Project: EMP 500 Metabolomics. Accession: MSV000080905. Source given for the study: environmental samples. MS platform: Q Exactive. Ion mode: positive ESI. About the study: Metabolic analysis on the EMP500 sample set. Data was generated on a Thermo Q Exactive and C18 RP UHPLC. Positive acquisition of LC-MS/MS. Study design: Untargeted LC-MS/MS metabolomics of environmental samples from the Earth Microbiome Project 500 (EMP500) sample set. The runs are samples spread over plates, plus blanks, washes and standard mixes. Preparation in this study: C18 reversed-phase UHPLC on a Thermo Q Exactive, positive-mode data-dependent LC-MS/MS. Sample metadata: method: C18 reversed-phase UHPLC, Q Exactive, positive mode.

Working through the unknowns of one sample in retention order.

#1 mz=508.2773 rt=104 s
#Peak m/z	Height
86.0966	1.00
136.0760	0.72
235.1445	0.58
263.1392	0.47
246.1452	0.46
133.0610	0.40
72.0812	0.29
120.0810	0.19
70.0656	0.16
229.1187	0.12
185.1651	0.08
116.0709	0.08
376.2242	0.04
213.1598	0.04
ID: Tentative composition C24H38N5O7+. (p = 0.83).
Peaks: 70.0656 C4H8N+ | 72.0812 C4H10N+ | 86.0966 C5H12N+ | 116.0709 C5H10NO2+ | 120.0810 C8H10N+ | 133.0610 C4H9N2O3+ | 136.0760 C8H10NO+ | 185.1651 C10H21N2O+ | 213.1598 C11H21N2O2+ | 229.1187 C10H17N2O4+ | 235.1445 C13H19N2O2+ | 246.1452 C10H20N3O4+ | 263.1392 C14H19N2O3+ | 376.2242 C20H30N3O4+
Structure candidates for C24H37N5O7 [M+H]+, most likely first: CC(C)C(NC(=O)C(CCC(N)=O)NC(=O)C(NC(=O)C(N)Cc1ccc(O)cc1)C(C)C)C(=O)O: 8% | CCC(C)C(NC(=O)C(Cc1ccc(O)cc1)NC(=O)C(N)C(C)C)C(=O)NC(CC(N)=O)C(=O)O (in silico): 4% | CCC(C)C(NC(=O)C(NC(=O)C(N)Cc1ccc(O)cc1)C(C)C)C(=O)NC(CC(N)=O)C(=O)O (in silico): 3% | CC(C)CC(NC(=O)C(NC(=O)C(N)Cc1ccc(O)cc1)C(C)C)C(=O)NC(CC(N)=O)C(=O)O (in silico): 3% | none of these: 82%

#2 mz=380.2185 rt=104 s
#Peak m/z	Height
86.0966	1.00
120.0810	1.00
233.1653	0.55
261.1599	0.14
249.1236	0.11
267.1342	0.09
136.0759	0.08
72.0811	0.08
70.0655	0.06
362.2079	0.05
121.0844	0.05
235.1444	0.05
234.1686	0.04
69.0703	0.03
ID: [M+H]+ of C19H29N3O5; a weak lead is Leu-Phe-Thr, CC(C)CC(N)C(=O)NC(Cc1ccccc1)C(=O)NC(C(=O)O)C(C)O or something close to it. Class: Polypeptides. (p = 0.52).
Peaks: 70.0655 C4H8N+ | 72.0811 C4H10N+ | 86.0966 C5H12N+ | 120.0810 C8H10N+ | 136.0759 C8H10NO+ | 233.1653 C14H21N2O+ | 235.1444 C13H19N2O2+ | 249.1236 C13H17N2O3+ | 261.1599 C15H21N2O2+ | 267.1342 C13H19N2O4+ | 362.2079 C19H28N3O4+
Structure candidates for C19H29N3O5 [M+H]+, most likely first: Ile-Phe-Thr, CCC(C)C(N)C(=O)NC(Cc1ccccc1)C(=O)NC(C(=O)O)C(C)O: 22% | Leu-Phe-Thr, CC(C)CC(N)C(=O)NC(Cc1ccccc1)C(=O)NC(C(=O)O)C(C)O: 19% | none of these: 59%

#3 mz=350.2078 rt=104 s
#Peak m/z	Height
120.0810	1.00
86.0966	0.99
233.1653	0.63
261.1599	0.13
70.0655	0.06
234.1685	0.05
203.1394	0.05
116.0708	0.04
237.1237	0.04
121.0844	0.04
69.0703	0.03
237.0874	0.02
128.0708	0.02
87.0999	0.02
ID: [M+H]+ of C18H27N3O4; a weak lead is Phe-Ile-Ala, CCC(C)C(NC(=O)C(N)Cc1ccccc1)C(=O)NC(C)C(=O)O or something close to it. Class: Polypeptides. (p = 0.52).
Peaks: 70.0655 C4H8N+ | 86.0966 C5H12N+ | 116.0708 C5H10NO2+ | 120.0810 C8H10N+ | 203.1394 C9H19N2O3+ | 233.1653 C14H21N2O+ | 261.1599 C15H21N2O2+
Structure candidates for C18H27N3O4 [M+H]+, most likely first: Phe-Ile-Ala, CCC(C)C(NC(=O)C(N)Cc1ccccc1)C(=O)NC(C)C(=O)O: 7% | Leu-Phe-Ala, CC(C)CC(N)C(=O)NC(Cc1ccccc1)C(=O)NC(C)C(=O)O: 6% | Ile-Phe-Ala, CCC(C)C(N)C(=O)NC(Cc1ccccc1)C(=O)NC(C)C(=O)O: 4% | Phe-Ala-Ile, CCC(C)C(NC(=O)C(C)NC(=O)C(N)Cc1ccccc1)C(=O)O: 3% | none of these: 80%

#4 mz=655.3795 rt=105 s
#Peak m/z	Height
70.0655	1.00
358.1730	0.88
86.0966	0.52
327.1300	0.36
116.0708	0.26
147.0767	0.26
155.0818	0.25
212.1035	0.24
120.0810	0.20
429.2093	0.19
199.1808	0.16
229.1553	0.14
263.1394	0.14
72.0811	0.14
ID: By mass alone: 120.0810 C8H10N+, 116.0708 C5H10NO2+, 86.0966 C5H12N+, 72.0811 C4H10N+, 70.0655 C4H8N+. Formula: undetermined. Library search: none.

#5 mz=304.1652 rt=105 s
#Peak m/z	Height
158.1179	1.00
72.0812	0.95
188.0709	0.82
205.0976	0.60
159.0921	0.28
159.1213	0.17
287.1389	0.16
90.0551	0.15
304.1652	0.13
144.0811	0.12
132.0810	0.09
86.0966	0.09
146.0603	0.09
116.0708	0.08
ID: [M+H]+ of C16H21N3O3; probably Val-trp, CC(C)C(N)C(=O)NC(Cc1c[nH]c2ccccc12)C(=O)O or a near isomer. Class: Carboxylic acids and derivatives. (p = 0.87).
Peaks: 72.0812 C4H10N+ | 86.0966 C5H12N+ | 90.0551 C3H8NO2+ | 116.0708 C5H10NO2+ | 132.0810 C9H10N+ | 144.0811 C10H10N+ | 146.0603 C9H8NO+ | 158.1179 C8H16NO2+ | 159.0921 C10H11N2+ | 188.0709 C11H10NO2+ | 205.0976 C11H13N2O2+ | 287.1389 C16H19N2O3+ | 304.1652 C16H22N3O3+ (precursor)
Structure candidates for C16H21N3O3 [M+H]+, most likely first: Val-trp, CC(C)C(N)C(=O)NC(Cc1c[nH]c2ccccc12)C(=O)O: 87% | none of these: 13%

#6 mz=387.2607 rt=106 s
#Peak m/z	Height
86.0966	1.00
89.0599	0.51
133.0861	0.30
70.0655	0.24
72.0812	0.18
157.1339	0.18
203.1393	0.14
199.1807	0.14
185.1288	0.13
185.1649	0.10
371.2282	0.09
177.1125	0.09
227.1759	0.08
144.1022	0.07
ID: C18H35N4O5+; most likely C18H34N4O5 as [M+H]+. No structure assigned. A better scan would help confirm this. (p = 0.80).
Peaks: 70.0655 C4H8N+ | 72.0812 C4H10N+ | 86.0966 C5H12N+ | 144.1022 C7H14NO2+ | 157.1339 C8H17N2O+ | 185.1288 C9H17N2O2+ | 185.1649 C10H21N2O+ | 199.1807 C11H23N2O+ | 203.1393 C9H19N2O3+ | 227.1759 C12H23N2O2+ | 371.2282 C17H31N4O5+

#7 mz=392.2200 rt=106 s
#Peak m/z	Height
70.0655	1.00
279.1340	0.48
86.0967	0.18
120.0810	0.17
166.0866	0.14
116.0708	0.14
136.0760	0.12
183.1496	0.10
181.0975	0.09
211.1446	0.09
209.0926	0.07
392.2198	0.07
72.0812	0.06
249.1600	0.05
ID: [M+H]+ of C20H29N3O5; a weak lead is Ile-Pro-Tyr, CCC(C)C(N)C(=O)N1CCCC1C(=O)NC(Cc1ccc(O)cc1)C(=O)O or something close to it. Class: Carboxylic acids and derivatives. (p = 0.52).
Peaks: 70.0655 C4H8N+ | 72.0812 C4H10N+ | 86.0967 C5H12N+ | 116.0708 C5H10NO2+ | 120.0810 C8H10N+ | 136.0760 C8H10NO+ | 166.0866 C9H12NO2+ | 181.0975 C9H13N2O2+ | 183.1496 C10H19N2O+ | 209.0926 C10H13N2O3+ | 211.1446 C11H19N2O2+ | 249.1600 C14H21N2O2+ | 279.1340 C14H19N2O4+ | 392.2198 C20H30N3O5+ (precursor)
Structure candidates for C20H29N3O5 [M+H]+, most likely first: Ile-Pro-Tyr, CCC(C)C(N)C(=O)N1CCCC1C(=O)NC(Cc1ccc(O)cc1)C(=O)O: 29% | Leu-Pro-Tyr, CC(C)CC(N)C(=O)N1CCCC1C(=O)NC(Cc1ccc(O)cc1)C(=O)O: 15% | none of these: 56%

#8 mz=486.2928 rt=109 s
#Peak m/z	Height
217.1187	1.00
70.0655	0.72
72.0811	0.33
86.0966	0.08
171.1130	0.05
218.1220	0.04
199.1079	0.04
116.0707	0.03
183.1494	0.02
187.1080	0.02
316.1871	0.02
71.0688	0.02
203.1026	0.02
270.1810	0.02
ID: [M+H]+ of C22H39N5O7; a weak lead is CC(N)C(=O)N1CCCC1C(=O)NC(C(=O)NC(C(=O)NC(C(=O)O)C(C)C)C(C)C)C(C)O or something close to it. (p = 0.50).
Peaks: 70.0655 C4H8N+ | 72.0811 C4H10N+ | 86.0966 C5H12N+ | 171.1130 C8H15N2O2+ | 199.1079 C9H15N2O3+ | 217.1187 C9H17N2O4+

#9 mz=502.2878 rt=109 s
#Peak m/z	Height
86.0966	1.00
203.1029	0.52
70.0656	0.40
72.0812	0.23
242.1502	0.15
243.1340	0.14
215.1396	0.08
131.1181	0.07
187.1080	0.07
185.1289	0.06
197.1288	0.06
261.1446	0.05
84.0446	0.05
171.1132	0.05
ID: Tentative composition C22H40N5O8+. Another ion of the same compound would help confirm this. (p = 0.76).
Peaks: 70.0656 C4H8N+ | 72.0812 C4H10N+ | 84.0446 C4H6NO+ | 86.0966 C5H12N+ | 131.1181 C6H15N2O+ | 171.1132 C8H15N2O2+ | 185.1289 C9H17N2O2+ | 187.1080 C8H15N2O3+ | 197.1288 C10H17N2O2+ | 203.1029 C8H15N2O4+ | 215.1396 C10H19N2O3+ | 242.1502 C11H20N3O3+ | 243.1340 C11H19N2O4+ | 261.1446 C11H21N2O5+

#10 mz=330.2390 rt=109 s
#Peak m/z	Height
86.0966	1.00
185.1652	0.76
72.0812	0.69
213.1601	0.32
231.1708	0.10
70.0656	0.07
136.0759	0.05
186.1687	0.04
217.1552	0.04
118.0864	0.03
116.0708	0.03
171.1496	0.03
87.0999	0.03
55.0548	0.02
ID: C16H32N3O4+; most likely C16H31N3O4 as [M+H]+. No structure assigned. (p = 1.00).
Peaks: 70.0656 C4H8N+ | 72.0812 C4H10N+ | 86.0966 C5H12N+ | 136.0759 C8H10NO+ | 185.1652 C10H21N2O+ | 213.1601 C11H21N2O2+ | 231.1708 C11H23N2O3+
Structure candidates for C16H31N3O4 [M+H]+, most likely first: Leu-Val-Val, CC(C)CC(N)C(=O)NC(C(=O)NC(C(=O)O)C(C)C)C(C)C: 11% | Ile-Val-Val, CCC(C)C(N)C(=O)NC(C(=O)NC(C(=O)O)C(C)C)C(C)C: 5% | Val-Ile-Val, CCC(C)C(NC(=O)C(N)C(C)C)C(=O)NC(C(=O)O)C(C)C: 5% | Val-Leu-Val, CC(C)CC(NC(=O)C(N)C(C)C)C(=O)NC(C(=O)O)C(C)C: 3% | none of these: 76%

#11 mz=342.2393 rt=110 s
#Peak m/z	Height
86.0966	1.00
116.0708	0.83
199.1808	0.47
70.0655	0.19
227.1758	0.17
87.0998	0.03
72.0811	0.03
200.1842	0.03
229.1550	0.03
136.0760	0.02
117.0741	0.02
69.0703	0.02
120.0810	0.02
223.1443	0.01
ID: [M+H]+ of C17H31N3O4; a weak lead is Ile-Ile-Pro, CCC(C)C(N)C(=O)NC(C(=O)N1CCCC1C(=O)O)C(C)CC or something close to it. (p = 0.53).
Peaks: 70.0655 C4H8N+ | 86.0966 C5H12N+ | 116.0708 C5H10NO2+ | 199.1808 C11H23N2O+ | 227.1758 C12H23N2O2+
Structure candidates for C17H31N3O4 [M+H]+, most likely first: Ile-Ile-Pro, CCC(C)C(N)C(=O)NC(C(=O)N1CCCC1C(=O)O)C(C)CC: 25% | Ile-Leu-Pro, CCC(C)C(N)C(=O)NC(CC(C)C)C(=O)N1CCCC1C(=O)O: 8% | Leu-Ile-Pro, CCC(C)C(NC(=O)C(N)CC(C)C)C(=O)N1CCCC1C(=O)O: 5% | Leu-Leu-Pro, CC(C)CC(N)C(=O)NC(CC(C)C)C(=O)N1CCCC1C(=O)O: 5% | none of these: 57%

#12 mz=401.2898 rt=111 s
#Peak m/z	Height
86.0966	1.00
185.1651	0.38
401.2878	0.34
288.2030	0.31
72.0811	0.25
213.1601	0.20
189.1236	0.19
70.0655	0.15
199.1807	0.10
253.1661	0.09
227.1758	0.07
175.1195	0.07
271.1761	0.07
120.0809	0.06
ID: [M+H]+ of C18H36N6O4; a weak lead is Ile-Arg-Leu, CCC(C)C(N)C(=O)NC(CCCN=C(N)N)C(=O)NC(CC(C)C)C(=O)O or something close to it. (p = 0.52).
Peaks: 70.0655 C4H8N+ | 72.0811 C4H10N+ | 86.0966 C5H12N+ | 120.0809 C8H10N+ | 175.1195 C6H15N4O2+ | 185.1651 C10H21N2O+ | 189.1236 C8H17N2O3+ | 199.1807 C11H23N2O+ | 213.1601 C11H21N2O2+ | 227.1758 C12H23N2O2+ | 253.1661 C12H21N4O2+ | 271.1761 C12H23N4O3+ | 288.2030 C12H26N5O3+ | 401.2878 C18H37N6O4+ (precursor)

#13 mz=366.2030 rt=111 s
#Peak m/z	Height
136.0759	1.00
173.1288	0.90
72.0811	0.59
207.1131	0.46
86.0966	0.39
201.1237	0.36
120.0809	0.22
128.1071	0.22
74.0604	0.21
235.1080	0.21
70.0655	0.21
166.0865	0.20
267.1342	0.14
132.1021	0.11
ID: [M+H]+ of C18H27N3O5; a weak lead is Thr-Val-Phe, CC(C)C(NC(=O)C(N)C(C)O)C(=O)NC(Cc1ccccc1)C(=O)O or something close to it. (p = 0.58).
Peaks: 70.0655 C4H8N+ | 72.0811 C4H10N+ | 74.0604 C3H8NO+ | 86.0966 C5H12N+ | 120.0809 C8H10N+ | 128.1071 C7H14NO+ | 132.1021 C6H14NO2+ | 136.0759 C8H10NO+ | 166.0865 C9H12NO2+ | 173.1288 C8H17N2O2+ | 201.1237 C9H17N2O3+ | 207.1131 C11H15N2O2+ | 235.1080 C12H15N2O3+ | 267.1342 C13H19N2O4+
Structure candidates for C18H27N3O5 [M+H]+, most likely first: Thr-Val-Phe, CC(C)C(NC(=O)C(N)C(C)O)C(=O)NC(Cc1ccccc1)C(=O)O: 58% | Val-Thr-Phe, CC(C)C(N)C(=O)NC(C(=O)NC(Cc1ccccc1)C(=O)O)C(C)O: 3% | none of these: 39%

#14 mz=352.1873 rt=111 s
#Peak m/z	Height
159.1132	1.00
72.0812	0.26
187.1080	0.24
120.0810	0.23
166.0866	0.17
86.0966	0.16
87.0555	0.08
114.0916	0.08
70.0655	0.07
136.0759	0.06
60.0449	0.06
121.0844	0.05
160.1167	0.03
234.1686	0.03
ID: [M+H]+ of C17H25N3O5; a weak lead is Val-Ser-Phe, CC(C)C(N)C(=O)NC(CO)C(=O)NC(Cc1ccccc1)C(=O)O or something close to it. Class: Polypeptides. (p = 0.69).
Peaks: 60.0449 C2H6NO+ | 70.0655 C4H8N+ | 72.0812 C4H10N+ | 86.0966 C5H12N+ | 87.0555 C3H7N2O+ | 114.0916 C6H12NO+ | 120.0810 C8H10N+ | 136.0759 C8H10NO+ | 159.1132 C7H15N2O2+ | 166.0866 C9H12NO2+ | 187.1080 C8H15N2O3+
Structure candidates for C17H25N3O5 [M+H]+, most likely first: Val-Ser-Phe, CC(C)C(N)C(=O)NC(CO)C(=O)NC(Cc1ccccc1)C(=O)O: 69% | Ser-Val-Phe, CC(C)C(NC(=O)C(N)CO)C(=O)NC(Cc1ccccc1)C(=O)O: 4% | none of these: 27%

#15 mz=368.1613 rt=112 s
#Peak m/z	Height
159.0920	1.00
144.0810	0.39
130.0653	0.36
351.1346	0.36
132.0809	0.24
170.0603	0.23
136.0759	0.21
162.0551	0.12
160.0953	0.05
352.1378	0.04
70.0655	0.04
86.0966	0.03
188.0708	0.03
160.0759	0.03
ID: [M+H]+ of C20H21N3O4; probably Tryptophyltyrosine, NC(Cc1c[nH]c2ccccc12)C(=O)NC(Cc1ccc(O)cc1)C(=O)O or a near isomer. Class: Carboxylic acids and derivatives. (p = 0.72).
Peaks: 130.0653 C9H8N+ | 132.0809 C9H10N+ | 136.0759 C8H10NO+ | 144.0810 C10H10N+ | 159.0920 C10H11N2+ | 162.0551 C9H8NO2+ | 170.0603 C11H8NO+ | 351.1346 C20H19N2O4+
Structure candidates for C20H21N3O4 [M+H]+, most likely first: Tryptophyltyrosine, NC(Cc1c[nH]c2ccccc12)C(=O)NC(Cc1ccc(O)cc1)C(=O)O: 72% | YW dipeptide, NC(Cc1ccc(O)cc1)C(=O)NC(Cc1c[nH]c2ccccc12)C(=O)O: 4% | none of these: 24%

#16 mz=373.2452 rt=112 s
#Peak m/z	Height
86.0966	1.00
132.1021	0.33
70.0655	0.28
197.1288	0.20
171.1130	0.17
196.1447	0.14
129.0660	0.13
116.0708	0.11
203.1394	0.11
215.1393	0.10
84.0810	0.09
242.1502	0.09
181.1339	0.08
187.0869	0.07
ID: [M+H]+ of C17H32N4O5; a weak lead is Gln-Leu-Ile, CCC(C)C(NC(=O)C(CC(C)C)NC(=O)C(N)CCC(N)=O)C(=O)O or something close to it. (p = 0.51).
Peaks: 70.0655 C4H8N+ | 84.0810 C5H10N+ | 86.0966 C5H12N+ | 116.0708 C5H10NO2+ | 129.0660 C5H9N2O2+ | 132.1021 C6H14NO2+ | 171.1130 C8H15N2O2+ | 181.1339 C10H17N2O+ | 187.0869 C11H11N2O+ | 196.1447 C10H18N3O+ | 197.1288 C10H17N2O2+ | 203.1394 C9H19N2O3+ | 215.1393 C10H19N2O3+ | 242.1502 C11H20N3O3+

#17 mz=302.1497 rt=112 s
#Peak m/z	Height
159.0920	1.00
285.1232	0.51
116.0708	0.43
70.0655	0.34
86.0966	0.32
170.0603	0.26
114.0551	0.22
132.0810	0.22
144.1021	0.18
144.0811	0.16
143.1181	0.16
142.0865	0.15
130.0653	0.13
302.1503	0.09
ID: [M+H]+ of C16H19N3O3; probably trp-pro, NC(Cc1c[nH]c2ccccc12)C(=O)N1CCCC1C(=O)O or a near isomer. Class: Carboxylic acids and derivatives. (p = 0.79).
Peaks: 70.0655 C4H8N+ | 86.0966 C5H12N+ | 114.0551 C5H8NO2+ | 116.0708 C5H10NO2+ | 130.0653 C9H8N+ | 132.0810 C9H10N+ | 142.0865 C7H12NO2+ | 143.1181 C7H15N2O+ | 144.0811 C10H10N+ | 144.1021 C7H14NO2+ | 159.0920 C10H11N2+ | 170.0603 C11H8NO+ | 285.1232 C16H17N2O3+ | 302.1503 C16H20N3O3+ (precursor)
Structure candidates for C16H19N3O3 [M+H]+, most likely first: trp-pro, NC(Cc1c[nH]c2ccccc12)C(=O)N1CCCC1C(=O)O: 79% | none of these: 21%

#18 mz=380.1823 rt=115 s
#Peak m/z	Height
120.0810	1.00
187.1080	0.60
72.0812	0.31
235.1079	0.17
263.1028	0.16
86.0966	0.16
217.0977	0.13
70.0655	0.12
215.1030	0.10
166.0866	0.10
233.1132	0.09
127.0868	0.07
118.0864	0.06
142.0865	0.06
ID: [M+H]+ of C18H25N3O6; a weak lead is Asp-Val-Phe, CC(C)C(NC(=O)C(N)CC(=O)O)C(=O)NC(Cc1ccccc1)C(=O)O or something close to it. Class: Polypeptides. (p = 0.69).
Peaks: 70.0655 C4H8N+ | 72.0812 C4H10N+ | 86.0966 C5H12N+ | 118.0864 C5H12NO2+ | 120.0810 C8H10N+ | 127.0868 C6H11N2O+ | 142.0865 C7H12NO2+ | 166.0866 C9H12NO2+ | 187.1080 C8H15N2O3+ | 215.1030 C9H15N2O4+ | 217.0977 C12H13N2O2+ | 233.1132 C9H17N2O5+ | 235.1079 C12H15N2O3+ | 263.1028 C13H15N2O4+
Structure candidates for C18H25N3O6 [M+H]+, most likely first: Asp-Val-Phe, CC(C)C(NC(=O)C(N)CC(=O)O)C(=O)NC(Cc1ccccc1)C(=O)O: 69% | none of these: 31%

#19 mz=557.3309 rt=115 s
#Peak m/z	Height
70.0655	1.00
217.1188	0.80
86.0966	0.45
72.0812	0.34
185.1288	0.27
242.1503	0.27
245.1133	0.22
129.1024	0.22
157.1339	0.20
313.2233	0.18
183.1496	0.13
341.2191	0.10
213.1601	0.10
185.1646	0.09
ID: Tentative composition C30H45N4O6+. A better scan would help confirm this. (p = 0.66).
Peaks: 70.0655 C4H8N+ | 72.0812 C4H10N+ | 86.0966 C5H12N+ | 129.1024 C6H13N2O+ | 157.1339 C8H17N2O+ | 183.1496 C10H19N2O+ | 185.1288 C9H17N2O2+ | 185.1646 C10H21N2O+ | 213.1601 C11H21N2O2+ | 217.1188 C9H17N2O4+ | 242.1503 C11H20N3O3+ | 245.1133 C10H17N2O5+ | 313.2233 C15H29N4O3+ | 341.2191 C16H29N4O4+
Structure candidates for C15H22N2O3 [2M+H]+, most likely first: H-Leu-Phe-OH, CC(C)CC(N)C(=O)NC(Cc1ccccc1)C(=O)O: 22% | H-Phe-Leu-OH, CC(C)CC(NC(=O)C(N)Cc1ccccc1)C(=O)O: 8% | H-Ile-Phe, CCC(C)C(N)C(=O)NC(Cc1ccccc1)C(=O)O: 5% | Phenylalanylisoleucine, CCC(C)C(NC(=O)C(N)Cc1ccccc1)C(=O)O: 4% | none of these: 61%

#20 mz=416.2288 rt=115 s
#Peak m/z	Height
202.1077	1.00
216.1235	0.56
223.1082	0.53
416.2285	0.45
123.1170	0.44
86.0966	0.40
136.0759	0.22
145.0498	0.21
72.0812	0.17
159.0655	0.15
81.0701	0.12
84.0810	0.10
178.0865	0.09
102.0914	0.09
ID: C20H34NO8+; most likely C20H33NO8 as [M+H]+. No structure assigned. A better scan would help confirm this. (p = 0.83).
Peaks: 72.0812 C4H10N+ | 81.0701 C6H9+ | 84.0810 C5H10N+ | 86.0966 C5H12N+ | 102.0914 C5H12NO+ | 123.1170 C9H15+ | 136.0759 C8H10NO+ | 145.0498 C6H9O4+ | 159.0655 C7H11O4+ | 178.0865 C10H12NO2+ | 202.1077 C9H16NO4+ | 216.1235 C10H18NO4+ | 416.2285 C20H34NO8+ (precursor)

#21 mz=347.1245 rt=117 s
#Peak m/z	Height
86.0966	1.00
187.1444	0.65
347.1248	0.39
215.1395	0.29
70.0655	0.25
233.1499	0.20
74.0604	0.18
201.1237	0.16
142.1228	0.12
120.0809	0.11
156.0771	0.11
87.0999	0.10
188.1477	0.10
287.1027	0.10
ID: Tentative composition C17H19N2O6+. A better scan would help confirm this. (p = 0.74).
Peaks: 70.0655 C4H8N+ | 74.0604 C3H8NO+ | 86.0966 C5H12N+ | 120.0809 C8H10N+ | 287.1027 C15H15N2O4+ | 347.1248 C17H19N2O6+ (precursor)

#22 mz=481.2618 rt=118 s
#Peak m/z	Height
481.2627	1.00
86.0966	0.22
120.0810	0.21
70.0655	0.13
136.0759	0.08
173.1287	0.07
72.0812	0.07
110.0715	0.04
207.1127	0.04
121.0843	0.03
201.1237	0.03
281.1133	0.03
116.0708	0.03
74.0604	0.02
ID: By mass alone: 120.0810 C8H10N+, 116.0708 C5H10NO2+, 86.0966 C5H12N+, 74.0604 C3H8NO+, 72.0812 C4H10N+, 70.0655 C4H8N+. Formula: undetermined. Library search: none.

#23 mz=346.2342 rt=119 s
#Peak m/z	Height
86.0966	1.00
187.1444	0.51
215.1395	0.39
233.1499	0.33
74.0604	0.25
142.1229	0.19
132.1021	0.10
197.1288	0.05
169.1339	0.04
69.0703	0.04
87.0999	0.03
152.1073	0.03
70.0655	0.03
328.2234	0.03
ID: [M+H]+ of C16H31N3O5; a weak lead is Thr-Leu-Ile, CCC(C)C(NC(=O)C(CC(C)C)NC(=O)C(N)C(C)O)C(=O)O or something close to it. (p = 0.52).
Peaks: 74.0604 C3H8NO+ | 86.0966 C5H12N+ | 132.1021 C6H14NO2+ | 142.1229 C8H16NO+ | 187.1444 C9H19N2O2+ | 197.1288 C10H17N2O2+ | 215.1395 C10H19N2O3+ | 233.1499 C10H21N2O4+
Structure candidates for C16H31N3O5 [M+H]+, most likely first: Thr-Ile-Ile, CCC(C)C(NC(=O)C(NC(=O)C(N)C(C)O)C(C)CC)C(=O)O: 13% | Thr-Ile-Leu, CCC(C)C(NC(=O)C(N)C(C)O)C(=O)NC(CC(C)C)C(=O)O: 7% | Thr-Leu-Ile, CCC(C)C(NC(=O)C(CC(C)C)NC(=O)C(N)C(C)O)C(=O)O: 5% | none of these: 75%

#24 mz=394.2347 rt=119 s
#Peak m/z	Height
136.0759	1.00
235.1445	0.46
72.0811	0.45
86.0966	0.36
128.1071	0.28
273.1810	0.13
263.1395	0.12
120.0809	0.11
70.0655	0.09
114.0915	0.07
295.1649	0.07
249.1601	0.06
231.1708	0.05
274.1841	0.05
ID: C20H32N3O5+; most likely C20H31N3O5 as [M+H]+. No structure assigned. (p = 0.96).
Peaks: 70.0655 C4H8N+ | 72.0811 C4H10N+ | 86.0966 C5H12N+ | 114.0915 C6H12NO+ | 120.0809 C8H10N+ | 128.1071 C7H14NO+ | 136.0759 C8H10NO+ | 231.1708 C11H23N2O3+ | 235.1445 C13H19N2O2+ | 249.1601 C14H21N2O2+ | 263.1395 C14H19N2O3+ | 273.1810 C13H25N2O4+ | 295.1649 C15H23N2O4+
Structure candidates for C20H31N3O5 [M+H]+, most likely first: Tyr-Val-Leu, CC(C)CC(NC(=O)C(NC(=O)C(N)Cc1ccc(O)cc1)C(C)C)C(=O)O: 7% | Val-Tyr-Ile, CCC(C)C(NC(=O)C(Cc1ccc(O)cc1)NC(=O)C(N)C(C)C)C(=O)O: 3% | none of these: 90%

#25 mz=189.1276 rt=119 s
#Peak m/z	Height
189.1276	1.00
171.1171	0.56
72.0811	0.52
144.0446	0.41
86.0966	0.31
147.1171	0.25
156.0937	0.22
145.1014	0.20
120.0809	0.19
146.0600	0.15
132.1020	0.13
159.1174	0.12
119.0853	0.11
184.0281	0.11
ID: Neutral losses: H2O to 171.1171, CH2O to 159.1174, C2H2O to 147.1171. By mass alone: 171.1171 C13H15+, 159.1174 C12H15+, 147.1171 C11H15+, 145.1014 C11H13+, 120.0809 C8H10N+, 119.0853 C9H11+. Formula: undetermined. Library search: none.

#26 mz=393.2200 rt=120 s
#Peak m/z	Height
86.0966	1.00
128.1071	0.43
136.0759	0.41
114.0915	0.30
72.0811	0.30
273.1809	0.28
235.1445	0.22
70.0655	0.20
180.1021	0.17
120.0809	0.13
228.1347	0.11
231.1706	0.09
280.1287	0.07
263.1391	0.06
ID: By mass alone: 120.0809 C8H10N+, 86.0966 C5H12N+, 72.0811 C4H10N+, 70.0655 C4H8N+. Formula: undetermined. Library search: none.

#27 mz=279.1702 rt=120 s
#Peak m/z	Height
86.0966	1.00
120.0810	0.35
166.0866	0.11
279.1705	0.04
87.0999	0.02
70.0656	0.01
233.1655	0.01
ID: [M+H]+ of C15H22N2O3; a weak lead is H-Leu-Phe-OH, CC(C)CC(N)C(=O)NC(Cc1ccccc1)C(=O)O or something close to it. Class: Carboxylic acids and derivatives. (p = 0.53).
Peaks: 86.0966 C5H12N+ | 120.0810 C8H10N+ | 166.0866 C9H12NO2+ | 279.1705 C15H23N2O3+ (precursor)
Structure candidates for C15H22N2O3 [M+H]+, most likely first: H-Leu-Phe-OH, CC(C)CC(N)C(=O)NC(Cc1ccccc1)C(=O)O: 53% | H-Ile-Phe, CCC(C)C(N)C(=O)NC(Cc1ccccc1)C(=O)O: 6% | none of these: 41%

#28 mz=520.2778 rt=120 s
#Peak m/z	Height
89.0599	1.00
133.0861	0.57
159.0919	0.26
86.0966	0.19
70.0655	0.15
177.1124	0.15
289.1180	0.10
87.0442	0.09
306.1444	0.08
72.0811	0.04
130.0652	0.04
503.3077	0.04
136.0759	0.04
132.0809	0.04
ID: C25H38N5O7+; most likely C25H37N5O7 as [M+H]+. No structure assigned. Class: Polypeptides. A better scan would help confirm this. (p = 0.82).
Peaks: 70.0655 C4H8N+ | 72.0811 C4H10N+ | 86.0966 C5H12N+ | 87.0442 C4H7O2+ | 130.0652 C9H8N+ | 159.0919 C10H11N2+ | 289.1180 C15H17N2O4+ | 306.1444 C15H20N3O4+
Structure candidates for C25H37N5O7 [M+H]+, most likely first: CC(N)C(=O)NC(C(=O)NC(Cc1ccccc1)C(=O)N1CCCC1C(=O)NC(CO)C(=O)O)C(C)C (in silico): 11% | none of these: 89%

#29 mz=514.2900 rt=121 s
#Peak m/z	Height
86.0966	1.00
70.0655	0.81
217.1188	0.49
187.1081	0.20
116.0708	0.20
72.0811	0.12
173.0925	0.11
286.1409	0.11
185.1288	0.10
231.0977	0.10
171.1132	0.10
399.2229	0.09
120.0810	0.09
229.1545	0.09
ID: C23H40N5O8+; most likely C23H39N5O8 as [M+H]+. No structure assigned. (p = 0.89).
Peaks: 70.0655 C4H8N+ | 72.0811 C4H10N+ | 86.0966 C5H12N+ | 116.0708 C5H10NO2+ | 120.0810 C8H10N+ | 171.1132 C8H15N2O2+ | 173.0925 C7H13N2O3+ | 185.1288 C9H17N2O2+ | 187.1081 C8H15N2O3+ | 217.1188 C9H17N2O4+ | 229.1545 C11H21N2O3+ | 231.0977 C9H15N2O5+ | 286.1409 C12H20N3O5+ | 399.2229 C18H31N4O6+
Structure candidates for C23H39N5O8 [M+H]+, most likely first: CC(C)CC(N)C(=O)N1CCCC1C(=O)NC(CO)C(=O)N1CCCC1C(=O)NC(C(=O)O)C(C)O (in silico): 6% | CCC(C)C(N)C(=O)N1CCCC1C(=O)NC(CO)C(=O)N1CCCC1C(=O)NC(C(=O)O)C(C)O (in silico): 5% | none of these: 89%
